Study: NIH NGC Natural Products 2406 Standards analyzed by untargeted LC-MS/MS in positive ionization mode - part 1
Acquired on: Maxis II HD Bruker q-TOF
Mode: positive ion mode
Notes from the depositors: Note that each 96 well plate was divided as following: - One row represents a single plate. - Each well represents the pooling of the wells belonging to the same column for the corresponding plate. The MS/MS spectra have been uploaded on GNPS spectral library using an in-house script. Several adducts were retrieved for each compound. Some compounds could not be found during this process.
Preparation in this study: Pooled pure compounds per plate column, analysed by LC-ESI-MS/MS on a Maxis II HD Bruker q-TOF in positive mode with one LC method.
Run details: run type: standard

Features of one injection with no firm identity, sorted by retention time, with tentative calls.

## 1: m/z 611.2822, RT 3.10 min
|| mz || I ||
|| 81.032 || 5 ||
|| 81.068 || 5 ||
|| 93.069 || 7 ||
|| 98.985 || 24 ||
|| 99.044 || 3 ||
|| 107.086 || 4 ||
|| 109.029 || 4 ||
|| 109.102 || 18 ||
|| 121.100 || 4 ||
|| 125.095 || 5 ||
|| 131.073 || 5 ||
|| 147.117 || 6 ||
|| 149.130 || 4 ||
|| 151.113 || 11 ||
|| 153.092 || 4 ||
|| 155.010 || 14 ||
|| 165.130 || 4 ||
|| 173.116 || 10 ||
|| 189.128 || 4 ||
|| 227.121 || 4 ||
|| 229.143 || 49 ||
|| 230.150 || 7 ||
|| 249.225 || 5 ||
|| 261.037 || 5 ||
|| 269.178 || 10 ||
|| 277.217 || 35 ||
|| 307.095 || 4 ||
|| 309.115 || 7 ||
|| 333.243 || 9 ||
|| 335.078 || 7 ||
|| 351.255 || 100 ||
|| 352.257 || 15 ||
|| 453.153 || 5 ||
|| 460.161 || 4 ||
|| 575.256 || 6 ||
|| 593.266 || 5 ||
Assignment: Tentatively the lipid LPI 18:3;O (C27H47O13P, [M+H]+). Confidence 0.69.
Assigned peaks: m/z 81.032 C5H5O+; m/z 81.068 C6H9+; m/z 93.069 C7H9+; m/z 98.985 H4O4P+; m/z 107.086 C8H11+; m/z 109.102 C8H13+; m/z 125.095 C8H13O+; m/z 147.117 C11H15+; m/z 151.113 C10H15O+; m/z 155.010 C3H8O5P+; m/z 173.116 C9H17O3+; m/z 229.143 C12H21O4+; m/z 277.217 C18H29O2+; m/z 333.243 C21H33O3+; m/z 351.255 C21H35O4+; m/z 453.153 C18H30O11P+; m/z 575.256 C27H44O11P+; m/z 593.266 C27H46O12P+

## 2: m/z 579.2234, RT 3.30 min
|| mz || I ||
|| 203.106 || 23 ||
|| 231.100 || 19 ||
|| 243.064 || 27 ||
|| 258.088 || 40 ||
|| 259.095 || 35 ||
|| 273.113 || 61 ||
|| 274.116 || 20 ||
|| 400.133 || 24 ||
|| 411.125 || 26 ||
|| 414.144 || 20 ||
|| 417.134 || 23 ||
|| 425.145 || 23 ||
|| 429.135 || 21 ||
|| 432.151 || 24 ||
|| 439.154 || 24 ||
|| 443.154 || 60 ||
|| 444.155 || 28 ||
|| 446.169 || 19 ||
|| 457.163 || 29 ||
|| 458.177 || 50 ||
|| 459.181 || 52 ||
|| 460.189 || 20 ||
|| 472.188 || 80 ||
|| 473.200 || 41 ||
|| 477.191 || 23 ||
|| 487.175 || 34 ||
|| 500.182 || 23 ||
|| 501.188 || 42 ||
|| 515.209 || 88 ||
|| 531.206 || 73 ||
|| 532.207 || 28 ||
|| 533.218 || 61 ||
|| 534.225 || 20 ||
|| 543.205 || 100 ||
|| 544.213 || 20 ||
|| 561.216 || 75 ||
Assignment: Best ion formula, uncertain: C32H35O10+. Confidence 0.55.
Assigned peaks: m/z 203.106 C13H15O2+; m/z 231.100 C14H15O3+; m/z 243.064 C14H11O4+; m/z 259.095 C15H15O4+; m/z 273.113 C16H17O4+; m/z 411.125 C19H23O10+; m/z 417.134 C25H21O6+; m/z 425.145 C20H25O10+; m/z 429.135 C26H21O6+; m/z 443.154 C27H23O6+; m/z 457.163 C28H25O6+; m/z 459.181 C28H27O6+; m/z 473.200 C29H29O6+; m/z 477.191 C28H29O7+; m/z 487.175 C29H27O7+; m/z 501.188 C30H29O7+; m/z 515.209 C31H31O7+; m/z 531.206 C31H31O8+; m/z 533.218 C31H33O8+; m/z 543.205 C32H31O8+; m/z 561.216 C32H33O9+

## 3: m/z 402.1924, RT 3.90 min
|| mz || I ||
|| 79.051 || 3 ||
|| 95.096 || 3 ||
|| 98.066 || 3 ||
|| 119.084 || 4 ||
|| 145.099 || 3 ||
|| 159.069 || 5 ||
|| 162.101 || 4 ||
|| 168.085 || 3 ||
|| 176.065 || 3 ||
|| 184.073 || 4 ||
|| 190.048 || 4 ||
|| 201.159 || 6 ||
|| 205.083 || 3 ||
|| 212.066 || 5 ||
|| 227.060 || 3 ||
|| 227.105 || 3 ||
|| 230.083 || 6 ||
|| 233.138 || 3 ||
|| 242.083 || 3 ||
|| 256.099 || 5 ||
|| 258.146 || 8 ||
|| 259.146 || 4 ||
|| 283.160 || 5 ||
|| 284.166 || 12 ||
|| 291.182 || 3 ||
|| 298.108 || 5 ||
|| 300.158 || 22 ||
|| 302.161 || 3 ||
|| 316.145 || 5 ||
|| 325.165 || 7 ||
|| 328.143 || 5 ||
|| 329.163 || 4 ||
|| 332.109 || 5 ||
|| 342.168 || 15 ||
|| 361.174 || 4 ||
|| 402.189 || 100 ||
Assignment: Likely formula C22H27NO6 ([M+H]+, ion C22H28NO6+). This scan alone may not settle the call. Confidence 0.74.
Assigned peaks: m/z 119.084 C9H11+; m/z 145.099 C11H13+; m/z 168.085 C5H14NO5+; m/z 227.105 C15H15O2+; m/z 230.083 C13H12NO3+; m/z 233.138 C11H21O5+; m/z 242.083 C14H12NO3+; m/z 256.099 C15H14NO3+; m/z 259.146 C20H19+; m/z 284.166 C18H22NO2+; m/z 298.108 C17H16NO4+; m/z 300.158 C18H22NO3+; m/z 325.165 C17H25O6+; m/z 332.109 C17H18NO6+; m/z 342.168 C20H24NO4+; m/z 402.189 C22H28NO6+ precursor
Ranked candidates for C22H27NO6 [M+H]+: CCC(C)C=C(C)C=Cc1cc2c(cn1)C(=O)C(C)(OC(C)=O)C2(O)C(=O)OC: 0.18; other: 0.82

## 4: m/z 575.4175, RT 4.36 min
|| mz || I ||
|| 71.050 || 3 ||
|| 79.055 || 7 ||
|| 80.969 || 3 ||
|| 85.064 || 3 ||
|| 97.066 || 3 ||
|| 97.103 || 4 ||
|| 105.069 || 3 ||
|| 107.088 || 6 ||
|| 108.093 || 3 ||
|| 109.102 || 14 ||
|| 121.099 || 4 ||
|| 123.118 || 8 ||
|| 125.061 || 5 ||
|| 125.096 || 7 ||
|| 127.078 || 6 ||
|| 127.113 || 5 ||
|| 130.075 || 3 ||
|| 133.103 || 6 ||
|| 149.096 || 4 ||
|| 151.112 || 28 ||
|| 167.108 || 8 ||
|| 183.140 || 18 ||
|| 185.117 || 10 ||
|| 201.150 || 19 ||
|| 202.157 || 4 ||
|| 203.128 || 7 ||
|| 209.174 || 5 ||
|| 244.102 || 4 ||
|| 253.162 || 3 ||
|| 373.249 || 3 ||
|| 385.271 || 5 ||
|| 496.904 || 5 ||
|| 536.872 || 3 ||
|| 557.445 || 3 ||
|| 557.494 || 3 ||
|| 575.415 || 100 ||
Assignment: Likely formula C29H60O9 ([M+Na]+, ion C29H60NaO9+). This ion alone may not settle the call. Confidence 0.76.
Assigned peaks: m/z 71.050 C4H7O+; m/z 79.055 C6H7+; m/z 85.064 C5H9O+; m/z 97.066 C6H9O+; m/z 97.103 C7H13+; m/z 109.102 C8H13+; m/z 123.118 C9H15+; m/z 125.061 C7H9O2+; m/z 125.096 C8H13O+; m/z 127.113 C8H15O+; m/z 133.103 C10H13+; m/z 149.096 C10H13O+; m/z 151.112 C10H15O+; m/z 167.108 C10H15O2+; m/z 183.140 C11H19O2+; m/z 201.150 C11H21O3+; m/z 203.128 C10H19O4+; m/z 575.415 C29H60NaO9+ precursor

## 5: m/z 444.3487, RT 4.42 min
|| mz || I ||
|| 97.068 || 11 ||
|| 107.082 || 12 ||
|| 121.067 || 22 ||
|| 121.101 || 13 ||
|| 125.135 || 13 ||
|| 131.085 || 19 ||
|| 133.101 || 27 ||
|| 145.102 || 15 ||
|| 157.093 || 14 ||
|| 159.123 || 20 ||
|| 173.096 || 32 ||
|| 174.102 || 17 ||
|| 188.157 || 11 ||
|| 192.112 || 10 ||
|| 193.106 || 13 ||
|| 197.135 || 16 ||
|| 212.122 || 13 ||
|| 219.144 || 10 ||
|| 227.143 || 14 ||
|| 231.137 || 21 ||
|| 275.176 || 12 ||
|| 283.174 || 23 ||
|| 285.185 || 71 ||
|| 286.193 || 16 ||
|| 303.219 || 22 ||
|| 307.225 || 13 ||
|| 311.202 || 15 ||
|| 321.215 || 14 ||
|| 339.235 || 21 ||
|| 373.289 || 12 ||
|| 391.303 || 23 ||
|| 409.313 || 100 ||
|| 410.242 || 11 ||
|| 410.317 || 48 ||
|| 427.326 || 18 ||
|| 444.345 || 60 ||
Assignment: Best ion formula, uncertain: C28H46NO3+. Confidence 0.64.
Assigned peaks: m/z 121.101 C9H13+; m/z 131.085 C10H11+; m/z 133.101 C10H13+; m/z 145.102 C11H13+; m/z 173.096 C12H13O+; m/z 197.135 C15H17+; m/z 227.143 C16H19O+; m/z 231.137 C15H19O2+; m/z 285.185 C19H25O2+; m/z 307.225 C19H31O3+; m/z 373.289 C28H37+; m/z 391.303 C28H39O+; m/z 409.313 C28H41O2+; m/z 427.326 C28H43O3+; m/z 444.345 C28H46NO3+ precursor
